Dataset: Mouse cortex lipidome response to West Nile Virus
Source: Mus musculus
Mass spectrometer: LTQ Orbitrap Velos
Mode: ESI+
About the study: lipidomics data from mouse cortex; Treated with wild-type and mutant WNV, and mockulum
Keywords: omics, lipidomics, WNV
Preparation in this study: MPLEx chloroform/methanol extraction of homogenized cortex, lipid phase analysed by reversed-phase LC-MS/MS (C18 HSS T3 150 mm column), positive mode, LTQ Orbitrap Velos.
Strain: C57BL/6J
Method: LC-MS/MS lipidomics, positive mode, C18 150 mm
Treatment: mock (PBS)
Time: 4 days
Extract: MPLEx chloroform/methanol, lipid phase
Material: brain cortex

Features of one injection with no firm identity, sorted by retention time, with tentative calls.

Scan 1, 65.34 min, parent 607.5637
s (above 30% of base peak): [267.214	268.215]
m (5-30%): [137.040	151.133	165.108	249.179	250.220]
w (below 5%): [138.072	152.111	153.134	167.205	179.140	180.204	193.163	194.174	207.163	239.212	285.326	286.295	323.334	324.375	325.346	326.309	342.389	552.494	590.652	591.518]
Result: Composition C39H75O4+; not identified further. A better scan would help confirm this.

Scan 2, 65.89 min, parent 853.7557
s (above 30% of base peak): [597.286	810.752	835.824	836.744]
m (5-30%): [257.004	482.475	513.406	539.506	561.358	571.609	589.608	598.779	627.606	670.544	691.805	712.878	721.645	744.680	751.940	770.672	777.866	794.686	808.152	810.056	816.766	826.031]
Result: Neutral losses: HNCO to 810.752, C3H9N to 794.686. Formula: undetermined. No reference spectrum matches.

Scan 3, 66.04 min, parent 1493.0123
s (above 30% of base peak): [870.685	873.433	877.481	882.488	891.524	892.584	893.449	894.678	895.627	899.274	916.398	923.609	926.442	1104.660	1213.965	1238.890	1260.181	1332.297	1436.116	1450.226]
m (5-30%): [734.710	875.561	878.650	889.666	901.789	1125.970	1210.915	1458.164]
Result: Best ion formula, uncertain: C83H148NO17P2+. Much of the strong signal is not assigned to this ion.

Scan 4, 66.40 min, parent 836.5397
s (above 30% of base peak): [164.008	184.073 [C5H15NO4P+]	651.534]
m (5-30%): [91.054 [C7H7+]	93.070 [C7H9+]	95.085 [C7H11+]	97.101 [C7H13+]	107.085 [C8H11+]	109.101 [C8H13+]	120.966	121.101 [C9H13+]	135.116 [C10H15+]	145.997	185.076	207.997	307.297	341.304 [C21H41O3+]	525.328	673.648	695.630	793.610]
w (below 5%): [97.065	123.116	131.084	186.075	354.300	385.274 [C25H37O3+]	713.635]
Result: Probably PS 40:6, C46H78NO10P, as [M+H]+.

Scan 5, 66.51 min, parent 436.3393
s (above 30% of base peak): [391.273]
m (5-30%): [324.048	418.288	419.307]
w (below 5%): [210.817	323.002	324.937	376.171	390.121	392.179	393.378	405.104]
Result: Candidate ion formulas, none certain: C26H46NO4+, score 0.11. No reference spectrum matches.

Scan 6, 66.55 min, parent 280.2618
s (above 30% of base peak): [245.226 [C18H29+]	263.237 [C18H31O+]	280.263 [C18H34NO+ (precursor)]]
m (5-30%): [95.085 [C7H11+]	97.101 [C7H13+]	100.076 [C5H10NO+]	109.101 [C8H13+]	114.091 [C6H12NO+]	119.085 [C9H11+]	121.101 [C9H13+]	123.117 [C9H15+]	128.107 [C7H14NO+]	133.101 [C10H13+]	135.117 [C10H15+]	137.132 [C10H17+]	142.122 [C8H16NO+]	147.117 [C11H15+]	149.132 [C11H17+]	151.148 [C11H19+]	156.138 [C9H18NO+]	161.132	163.148 [C12H19+]	165.163 [C12H21+]	170.154 [C10H20NO+]	175.148	179.179 [C13H23+]	184.169 [C11H22NO+]	189.163]
Result: Probably FA 18:2 amide, C18H33NO, as [M+H]+.

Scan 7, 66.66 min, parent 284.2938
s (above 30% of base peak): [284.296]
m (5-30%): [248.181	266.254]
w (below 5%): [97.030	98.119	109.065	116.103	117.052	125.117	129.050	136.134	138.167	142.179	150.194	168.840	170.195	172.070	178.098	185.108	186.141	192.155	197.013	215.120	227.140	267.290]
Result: Best ion formula, uncertain: C18H38NO+.

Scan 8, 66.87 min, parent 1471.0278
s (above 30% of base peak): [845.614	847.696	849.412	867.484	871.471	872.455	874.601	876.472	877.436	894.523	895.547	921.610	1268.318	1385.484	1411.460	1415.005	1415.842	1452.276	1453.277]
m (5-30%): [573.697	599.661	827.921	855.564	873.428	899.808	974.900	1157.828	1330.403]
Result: Best ion formula, uncertain: C81H150NO17P2+. Much of the strong signal is not assigned to this ion.
